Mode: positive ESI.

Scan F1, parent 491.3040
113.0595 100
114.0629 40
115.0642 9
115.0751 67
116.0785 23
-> Fragments with one fitting formula: 115.0751 C6H11O2+, 113.0595 C6H9O2+. No formula scored well. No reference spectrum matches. RT = 290 s

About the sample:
Species: Homo sapiens
Mass spectrometer: Q Exactive
Material: tooth powder
Clinical group: no disease reported
Method: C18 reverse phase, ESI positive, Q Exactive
Extract: methanol-water (1:1)
Project: phase2 1000 teeth
